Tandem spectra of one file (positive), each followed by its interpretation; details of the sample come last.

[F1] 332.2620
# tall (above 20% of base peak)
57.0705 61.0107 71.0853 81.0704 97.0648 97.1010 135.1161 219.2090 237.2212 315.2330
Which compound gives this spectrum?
Small ions: 97.1010 C7H13+, 97.0648 C6H9O+, 81.0704 C6H9+, 71.0853 C5H11+, 57.0705 C4H9+.

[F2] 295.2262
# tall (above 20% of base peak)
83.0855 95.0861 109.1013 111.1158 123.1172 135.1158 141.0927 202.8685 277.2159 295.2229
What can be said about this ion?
Precursor loses H2O to 277.2159. Small ions: 135.1158 C10H15+, 123.1172 C9H15+, 109.1013 C8H13+, 95.0861 C7H11+, 83.0855 C6H11+.

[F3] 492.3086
# tall (above 20% of base peak)
104.1066 [C5H14NO+] 184.0724 [C5H15NO4P+] 492.3076 [C24H47NO7P+ precursor]
# medium (5-20%)
86.0962 [C5H12N+] 146.9807 433.2199 474.2953 [C24H45NO6P+ loss of H2O]
# short (below 5%)
287.2482 309.2403 475.2985
What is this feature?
Tentatively the lipid LPC 16:2 (C24H46NO7P, [M+H]+). Confidence 0.65.

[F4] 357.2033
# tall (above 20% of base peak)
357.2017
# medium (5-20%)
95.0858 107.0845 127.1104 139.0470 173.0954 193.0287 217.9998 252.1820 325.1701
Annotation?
Ion C20H30NaO4+, likely [M+Na]+ of C20H30O4; structure open.

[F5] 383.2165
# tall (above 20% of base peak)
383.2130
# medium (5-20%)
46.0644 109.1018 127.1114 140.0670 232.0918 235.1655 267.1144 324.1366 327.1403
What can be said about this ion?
Small ions: 127.1114 C8H15O+, 46.0644 C2H8N+.

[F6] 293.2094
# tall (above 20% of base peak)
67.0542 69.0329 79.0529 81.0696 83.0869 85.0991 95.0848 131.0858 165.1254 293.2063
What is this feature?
Small ions: 131.0858 C10H11+, 95.0848 C7H11+, 81.0696 C6H9+, 67.0542 C5H7+.

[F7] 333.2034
# tall (above 20% of base peak)
81.0697 [C6H9+] 204.1423 333.2030 [C18H30NaO4+ precursor]
# medium (5-20%)
93.0699 [C7H9+] 97.0644 [C6H9O+] 109.0997 136.0773 151.1115 [C10H15O+] 163.1458 255.2095
Which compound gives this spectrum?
Ion formula probably C18H30NaO4+. Confidence 0.63.

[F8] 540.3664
# tall (above 20% of base peak)
104.1069 [C5H14NO+] 184.0725 [C5H15NO4P+] 540.3638 [C26H55NO8P+ precursor]
# medium (5-20%)
105.1104 522.3557 [C26H53NO7P+ loss of H2O]
# short (below 5%)
44.0501 64.9757 86.0967 [C5H12N+] 125.0008 197.1156
What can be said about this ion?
Ion C26H55NO8P+, likely [M+H]+ of C26H54NO8P; structure open. Class: Glycerophospholipids. Confidence 0.90.

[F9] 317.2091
# tall (above 20% of base peak)
131.0860 [C10H11+] 317.2078 [C18H30NaO3+ precursor]
# medium (5-20%)
57.0697 [C4H9+] 81.0693 [C6H9+] 85.0643 [C5H9O+] 109.0981 111.1183 129.0690 [C10H9+] 145.0947 147.0812
Annotation?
Ion formula probably C18H30NaO3+. Confidence 0.56.

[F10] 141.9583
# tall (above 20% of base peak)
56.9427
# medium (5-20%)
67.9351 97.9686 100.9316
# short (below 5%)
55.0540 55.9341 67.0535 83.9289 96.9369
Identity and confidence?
Reads as inorganic or metal-containing ion. Confidence 0.80.

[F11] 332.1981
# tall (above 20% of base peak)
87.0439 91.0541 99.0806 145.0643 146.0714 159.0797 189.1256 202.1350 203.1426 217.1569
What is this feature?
Small ions: 99.0806 C6H11O+, 91.0541 C7H7+, 87.0439 C4H7O2+. Often a marker: 91.0541 (benzyl or tropylium); isomers are possible.

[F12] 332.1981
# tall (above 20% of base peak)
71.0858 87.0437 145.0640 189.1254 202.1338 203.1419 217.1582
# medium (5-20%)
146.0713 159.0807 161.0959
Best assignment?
Tentative formulas, best first: C18H26N3O3+, score 0.11. Small ions: 87.0437 C4H7O2+, 71.0858 C5H11+.

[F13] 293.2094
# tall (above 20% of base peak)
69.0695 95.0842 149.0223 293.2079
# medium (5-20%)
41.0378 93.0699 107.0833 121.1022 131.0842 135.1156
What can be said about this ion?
Small ions: 93.0699 C7H9+, 69.0695 C5H9+, 41.0378 C3H5+.

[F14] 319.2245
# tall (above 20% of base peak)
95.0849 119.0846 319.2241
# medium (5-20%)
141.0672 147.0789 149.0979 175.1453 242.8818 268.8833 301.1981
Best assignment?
Small ions: 119.0846 C9H11+, 95.0849 C7H11+.

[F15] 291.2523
# tall (above 20% of base peak)
45.0340 [C2H5O+] 57.0703 [C4H9+] 89.0595
# medium (5-20%)
67.0559 71.0848 [C5H11+] 81.0701 [C6H9+] 85.1006 [C6H13+] 93.0700 [C7H9+] 171.1142 219.1744
Best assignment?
[M+H]+ of C16H34O4; a weak lead is 2-[2-(2-decoxyethoxy)ethoxy]ethanol, CCCCCCCCCCOCCOCCOCCO or something close to it. Class: Organooxygen compounds. Confidence 0.66.
Ranked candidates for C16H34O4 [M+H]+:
  2-[2-(2-decoxyethoxy)ethoxy]ethanol, CCCCCCCCCCOCCOCCOCCO: 0.66
  other: 0.34

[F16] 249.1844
# tall (above 20% of base peak)
79.0557 81.0703 [C6H9+] 91.0543 [C7H7+] 105.0695 [C8H9+] 119.0856 [C9H11+] 133.1017 [C10H13+] 189.1639 [C14H21+ loss of C2H4O2]
# medium (5-20%)
83.0483 [C5H7O+] 95.0857 [C7H11+] 147.1178
Identity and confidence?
Ion C16H25O2+, likely [M+H]+ of C16H24O2; structure open. Confidence 0.71.

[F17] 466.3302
# tall (above 20% of base peak)
466.3283 [C23H49NO6P+ precursor]
# medium (5-20%)
86.0961 [C5H12N+] 184.0734 [C5H15NO4P+]
# short (below 5%)
60.0815 [C3H10N+] 74.0965 [C4H12N+] 83.0844 [C6H11+] 85.0631 97.1010 [C7H13+] 265.2479 413.2990
Annotation?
Tentatively the lipid LPC O-15:1 (C23H48NO6P, [M+H]+). Confidence 0.59.

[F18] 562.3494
# tall (above 20% of base peak)
104.1071 [C5H14NO+] 503.2716 [C23H45NaO8P+ loss of C3H9N] 562.3467 [C26H54NNaO8P+ precursor]
# medium (5-20%)
86.0963 [C5H12N+] 379.2794 [C21H40NaO4+] 504.2740
# short (below 5%)
45.0347 133.0866 146.9815 544.3354
Annotation?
Tentatively the lipid LPC 18:0;O (C26H54NO8P, [M+Na]+). Confidence 0.89.

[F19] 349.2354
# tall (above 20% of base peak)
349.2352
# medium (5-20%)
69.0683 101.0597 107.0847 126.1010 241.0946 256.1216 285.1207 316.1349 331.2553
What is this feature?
Small ions: 107.0847 C8H11+, 101.0597 C5H9O2+.

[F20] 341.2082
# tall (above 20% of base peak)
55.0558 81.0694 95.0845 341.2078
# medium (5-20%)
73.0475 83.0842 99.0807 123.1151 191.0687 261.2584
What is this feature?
Ion formula probably C20H30NaO3+.

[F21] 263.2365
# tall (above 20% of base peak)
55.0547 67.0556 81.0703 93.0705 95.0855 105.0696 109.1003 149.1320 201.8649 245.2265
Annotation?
Precursor loses H2O to 245.2265. Small ions: 149.1320 C11H17+, 109.1003 C8H13+, 105.0696 C8H9+, 95.0855 C7H11+, 81.0703 C6H9+, 55.0547 C4H7+.

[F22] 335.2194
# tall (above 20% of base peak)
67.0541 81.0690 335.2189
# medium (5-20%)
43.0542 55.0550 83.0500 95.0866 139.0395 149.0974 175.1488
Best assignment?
Ion formula probably C18H32NaO4+.

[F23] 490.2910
# tall (above 20% of base peak)
86.0963 [C5H12N+] 146.9811 [C2H5NaO4P+] 285.2410 [C17H33O3+] 431.2158 [C19H37NaO7P+ loss of C3H9N] 490.2885 [C22H46NNaO7P+ precursor]
# medium (5-20%)
104.1061 [C5H14NO+] 432.2195
# short (below 5%)
57.0705
Which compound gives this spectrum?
Tentatively the lipid LPC 14:0 (C22H46NO7P, [M+Na]+). Confidence 0.67.

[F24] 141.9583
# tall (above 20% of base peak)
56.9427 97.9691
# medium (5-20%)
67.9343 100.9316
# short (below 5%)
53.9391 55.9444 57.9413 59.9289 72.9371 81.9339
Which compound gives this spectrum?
Reads as inorganic or metal-containing ion. Confidence 0.80.

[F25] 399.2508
# tall (above 20% of base peak)
45.0341 [C2H5O+] 57.0701 [C4H9+] 101.0961 [C6H13O+] 199.0723 [C6H16O5P+]
# medium (5-20%)
55.0545 [C4H7+] 83.0859 [C6H11+] 299.1624 [C12H28O6P+]
# short (below 5%)
59.0495 98.9841 143.0104 [C2H8O5P+]
Best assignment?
[M+H]+ of C18H39O7P, probably Tri(butoxyethyl)phosphate, CCCCOCCOP(=O)(OCCOCCCC)OCCOCCCC. Class: Organic phosphoric acids and derivatives. Confidence 0.86.
Ranked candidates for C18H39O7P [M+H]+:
  Tri(butoxyethyl)phosphate, CCCCOCCOP(=O)(OCCOCCCC)OCCOCCCC: 0.86
  tris[2-(2-methylpropoxy)ethyl] phosphate, CC(C)COCCOP(=O)(OCCOCC(C)C)OCCOCC(C)C: 0.05
  other: 0.09

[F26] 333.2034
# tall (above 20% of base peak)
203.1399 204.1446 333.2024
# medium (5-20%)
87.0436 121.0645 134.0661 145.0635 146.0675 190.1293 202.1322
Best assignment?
Small ions: 121.0645 C8H9O+, 87.0436 C4H7O2+.

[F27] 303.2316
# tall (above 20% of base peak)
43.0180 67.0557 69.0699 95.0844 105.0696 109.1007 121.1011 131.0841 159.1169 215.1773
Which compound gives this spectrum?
Small ions: 159.1169 C12H15+, 121.1011 C9H13+, 109.1007 C8H13+, 105.0696 C8H9+, 69.0699 C5H9+, 43.0180 C2H3O+.

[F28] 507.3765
# tall (above 20% of base peak)
475.3500 [C26H48N2NaO4+ loss of CH4O] 507.3747 [C27H52N2NaO5+ precursor]
# short (below 5%)
123.0784 165.1254 [C9H18NaO+] 454.3203 476.3521
What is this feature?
Ion formula probably C27H52N2NaO5+. Confidence 0.68.
Ranked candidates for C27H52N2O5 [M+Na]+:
  CCCCCCCCCCCCCC=CC(O)C(CO)NC(=O)CCCCCCNC(=O)OC: 0.11
  other: 0.89

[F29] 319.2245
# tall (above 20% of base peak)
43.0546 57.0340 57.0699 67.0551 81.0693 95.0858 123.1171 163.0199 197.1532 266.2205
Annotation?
Small ions: 123.1171 C9H15+, 95.0858 C7H11+, 81.0693 C6H9+, 57.0699 C4H9+, 57.0340 C3H5O+, 43.0546 C3H7+.

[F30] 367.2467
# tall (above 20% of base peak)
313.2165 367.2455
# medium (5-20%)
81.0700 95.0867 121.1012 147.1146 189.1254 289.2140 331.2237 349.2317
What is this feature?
Precursor loses 2 H2O to 331.2237. Small ions: 121.1012 C9H13+, 81.0700 C6H9+.

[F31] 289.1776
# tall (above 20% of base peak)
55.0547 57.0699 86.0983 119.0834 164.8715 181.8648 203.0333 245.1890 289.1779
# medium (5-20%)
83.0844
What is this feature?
Precursor loses C8H13NO5 to 86.0983. Small ions: 57.0699 C4H9+, 55.0547 C4H7+.

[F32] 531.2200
# tall (above 20% of base peak)
355.1869 [C20H28NaO4+] 531.2187 [C26H36NaO10+ precursor]
# medium (5-20%)
309.1834 [C21H25O2+] 356.1891
# short (below 5%)
45.0332 133.0819 199.0193 310.1854 500.7102
Identity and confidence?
Ion C26H36NaO10+, likely [M+Na]+ of C26H36O10; structure open. Confidence 0.88.

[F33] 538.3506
# tall (above 20% of base peak)
104.1071 [C5H14NO+] 184.0715 538.3503 [C26H53NO8P+ precursor]
# medium (5-20%)
86.0966 [C5H12N+] 133.0869 217.0327 363.2867 [C23H39O3+] 479.2087
# short (below 5%)
60.0810 [C3H10N+] 354.2635
Best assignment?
Probably LPC 18:1;O, C26H52NO8P, as [M+H]+. Confidence 0.75.

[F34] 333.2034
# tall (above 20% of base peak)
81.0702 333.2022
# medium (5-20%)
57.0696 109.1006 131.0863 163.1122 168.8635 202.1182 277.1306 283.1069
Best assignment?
Ion formula probably C18H30NaO4+.

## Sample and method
Organism or sample type: Homo sapiens
Instrument: 6545 Q-TOF LC/MS
Project: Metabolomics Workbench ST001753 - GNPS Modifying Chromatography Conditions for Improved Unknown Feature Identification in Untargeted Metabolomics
Keywords: GNPS
